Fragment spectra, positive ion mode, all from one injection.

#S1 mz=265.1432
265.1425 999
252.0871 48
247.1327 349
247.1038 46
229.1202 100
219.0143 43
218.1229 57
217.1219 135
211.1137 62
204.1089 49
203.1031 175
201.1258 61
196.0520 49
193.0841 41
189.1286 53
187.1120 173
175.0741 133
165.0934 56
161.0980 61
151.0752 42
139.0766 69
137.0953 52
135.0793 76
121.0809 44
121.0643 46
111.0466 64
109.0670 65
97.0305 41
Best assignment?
C15H21O4+; most likely C15H20O4 as [M+H]+. No structure assigned. RT 1.8 min.

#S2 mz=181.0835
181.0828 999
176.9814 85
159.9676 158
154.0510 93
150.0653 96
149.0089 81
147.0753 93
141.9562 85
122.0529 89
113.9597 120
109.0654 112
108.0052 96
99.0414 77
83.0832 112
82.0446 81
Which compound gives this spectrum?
Ion formula probably C8H14NaO3+. Another ion of the same compound would help confirm this. RT 2.4 min.

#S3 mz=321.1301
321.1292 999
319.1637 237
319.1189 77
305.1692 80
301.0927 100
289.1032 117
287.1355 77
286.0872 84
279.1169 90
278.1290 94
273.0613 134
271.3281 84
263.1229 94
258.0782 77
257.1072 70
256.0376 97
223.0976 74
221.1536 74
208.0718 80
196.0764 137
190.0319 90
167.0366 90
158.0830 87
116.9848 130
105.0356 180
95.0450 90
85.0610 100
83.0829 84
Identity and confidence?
Precursor loses CH4O to 289.1032. RT 2.8 min.

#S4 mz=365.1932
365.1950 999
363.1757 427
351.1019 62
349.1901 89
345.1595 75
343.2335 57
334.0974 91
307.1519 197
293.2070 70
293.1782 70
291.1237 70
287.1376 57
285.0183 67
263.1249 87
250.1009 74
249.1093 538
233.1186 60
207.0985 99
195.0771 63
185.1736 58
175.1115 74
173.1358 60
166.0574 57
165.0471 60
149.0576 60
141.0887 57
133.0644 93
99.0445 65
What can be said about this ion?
Ion formula probably C18H30NaO6+. RT 3.5 min.

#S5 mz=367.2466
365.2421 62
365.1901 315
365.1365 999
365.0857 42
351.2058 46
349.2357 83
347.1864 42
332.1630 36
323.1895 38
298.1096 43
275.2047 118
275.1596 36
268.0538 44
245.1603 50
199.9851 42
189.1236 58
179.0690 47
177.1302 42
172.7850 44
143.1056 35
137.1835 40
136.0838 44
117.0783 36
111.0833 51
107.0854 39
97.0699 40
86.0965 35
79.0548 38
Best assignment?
Ion formula probably C21H35O5+. This spectrum alone may not be enough to confirm it. Much of the strong signal is not assigned to this ion. RT 3.7 min.

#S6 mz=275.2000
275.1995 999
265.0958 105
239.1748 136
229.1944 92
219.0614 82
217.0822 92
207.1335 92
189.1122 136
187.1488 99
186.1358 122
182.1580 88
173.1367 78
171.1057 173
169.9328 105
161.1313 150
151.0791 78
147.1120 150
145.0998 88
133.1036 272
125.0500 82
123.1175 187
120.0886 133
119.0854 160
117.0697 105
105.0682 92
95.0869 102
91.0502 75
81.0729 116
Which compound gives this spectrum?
Ion formula probably C18H27O2+. RT 3.8 min.

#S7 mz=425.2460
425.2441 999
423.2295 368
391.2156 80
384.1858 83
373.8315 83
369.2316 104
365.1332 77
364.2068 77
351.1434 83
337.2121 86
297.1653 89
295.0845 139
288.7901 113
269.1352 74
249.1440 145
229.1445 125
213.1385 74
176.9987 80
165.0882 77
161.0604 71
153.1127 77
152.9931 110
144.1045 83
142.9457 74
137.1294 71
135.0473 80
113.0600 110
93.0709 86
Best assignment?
Small ions: 153.1127 C7H13N4+, 113.0600 C6H9O2+. RT 4.1 min.

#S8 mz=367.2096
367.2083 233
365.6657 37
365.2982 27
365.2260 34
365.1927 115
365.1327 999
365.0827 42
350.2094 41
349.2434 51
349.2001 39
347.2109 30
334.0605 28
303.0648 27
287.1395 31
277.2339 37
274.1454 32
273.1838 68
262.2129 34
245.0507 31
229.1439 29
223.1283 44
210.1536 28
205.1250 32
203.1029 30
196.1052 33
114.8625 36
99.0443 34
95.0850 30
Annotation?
Ion formula probably C18H32NaO6+. This spectrum alone may not be enough to confirm it. Much of the strong signal is not assigned to this ion. RT 4.2 min.

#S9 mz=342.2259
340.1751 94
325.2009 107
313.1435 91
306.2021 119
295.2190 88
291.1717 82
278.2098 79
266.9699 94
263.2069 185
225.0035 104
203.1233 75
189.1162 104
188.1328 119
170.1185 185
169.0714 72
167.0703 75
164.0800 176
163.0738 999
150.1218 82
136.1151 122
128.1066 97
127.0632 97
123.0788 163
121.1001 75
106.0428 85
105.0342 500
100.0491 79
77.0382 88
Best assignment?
Small ions: 121.1001 C9H13+, 77.0382 C6H5+. RT 4.4 min.

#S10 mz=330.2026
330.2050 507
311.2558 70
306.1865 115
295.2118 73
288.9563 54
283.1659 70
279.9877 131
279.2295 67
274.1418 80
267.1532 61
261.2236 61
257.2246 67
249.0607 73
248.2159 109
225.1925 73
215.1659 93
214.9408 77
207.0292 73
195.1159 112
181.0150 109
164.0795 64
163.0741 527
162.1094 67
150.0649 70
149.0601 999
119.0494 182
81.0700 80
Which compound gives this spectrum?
Ion formula probably C18H29NNaO3+. Another ion of the same compound would help confirm this. Estimated probability 0.86. RT 5.6 min.
Peaks: 81.0700 C6H9+ | 119.0494 C8H7O+ | 149.0601 C9H9O2+ | 195.1159 C15H15+ | 274.1418 C14H21NNaO3+ | 283.1659 C17H24NaO2+ | 330.2050 C18H29NNaO3+ precursor

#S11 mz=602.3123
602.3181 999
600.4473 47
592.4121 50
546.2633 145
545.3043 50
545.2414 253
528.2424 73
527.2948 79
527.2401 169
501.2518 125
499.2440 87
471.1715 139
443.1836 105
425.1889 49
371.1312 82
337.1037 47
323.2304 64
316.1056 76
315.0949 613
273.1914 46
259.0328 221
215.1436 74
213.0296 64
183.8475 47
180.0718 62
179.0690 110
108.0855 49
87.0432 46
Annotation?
Ion formula probably C28H51NaO10P+. What was isolated is the M+1 isotope of that ion. Estimated probability 0.68. RT 7.4 min.

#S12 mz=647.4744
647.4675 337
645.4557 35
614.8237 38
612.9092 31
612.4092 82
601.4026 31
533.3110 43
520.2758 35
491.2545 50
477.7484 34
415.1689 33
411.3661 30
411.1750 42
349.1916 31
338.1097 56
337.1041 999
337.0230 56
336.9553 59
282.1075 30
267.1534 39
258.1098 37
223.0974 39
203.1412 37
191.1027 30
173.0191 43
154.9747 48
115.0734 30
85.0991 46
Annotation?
Tentative formulas, best first: C34H68N2O7P+, score 0.11. RT 7.5 min.

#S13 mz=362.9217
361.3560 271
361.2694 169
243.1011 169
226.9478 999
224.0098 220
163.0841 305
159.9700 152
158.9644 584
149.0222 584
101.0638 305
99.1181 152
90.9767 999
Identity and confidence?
Reads as inorganic or metal-containing ion. This scan alone may not settle the call. Estimated probability 0.77. RT 7.9 min.

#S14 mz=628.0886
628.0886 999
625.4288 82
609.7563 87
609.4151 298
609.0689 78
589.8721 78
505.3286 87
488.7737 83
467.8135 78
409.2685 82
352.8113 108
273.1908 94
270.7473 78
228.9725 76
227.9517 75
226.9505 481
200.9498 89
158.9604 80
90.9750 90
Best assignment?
Reads as inorganic or metal-containing ion. Estimated probability 0.65. RT 9.4 min.

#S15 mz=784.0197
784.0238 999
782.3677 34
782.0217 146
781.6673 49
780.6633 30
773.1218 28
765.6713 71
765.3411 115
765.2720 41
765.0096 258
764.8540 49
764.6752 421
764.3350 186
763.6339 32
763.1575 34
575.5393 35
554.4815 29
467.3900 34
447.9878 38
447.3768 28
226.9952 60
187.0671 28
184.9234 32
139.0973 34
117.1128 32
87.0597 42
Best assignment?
Small ions: 139.0973 C6H11N4+, 117.1128 C4H13N4+. RT 9.5 min.

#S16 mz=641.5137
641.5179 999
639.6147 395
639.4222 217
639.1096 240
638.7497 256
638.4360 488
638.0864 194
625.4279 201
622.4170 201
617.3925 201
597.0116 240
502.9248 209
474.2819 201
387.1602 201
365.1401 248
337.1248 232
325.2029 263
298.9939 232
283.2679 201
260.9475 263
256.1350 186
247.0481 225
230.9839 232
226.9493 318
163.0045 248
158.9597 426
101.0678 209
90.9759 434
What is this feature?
Ion formula probably C41H69O5+. This scan alone may not settle the call. RT 10.7 min.

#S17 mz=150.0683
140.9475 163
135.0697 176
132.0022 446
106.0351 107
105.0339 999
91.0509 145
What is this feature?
Ion formula probably C6H13ClNO+. RT 13.0 min.

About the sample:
Organism: Homo sapiens
MS platform: maXis
Preparation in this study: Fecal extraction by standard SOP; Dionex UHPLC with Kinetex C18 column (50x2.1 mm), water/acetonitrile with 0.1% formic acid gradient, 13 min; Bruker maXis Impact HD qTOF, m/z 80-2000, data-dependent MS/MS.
This injection: material: feces
Data set: Danone fermentation study
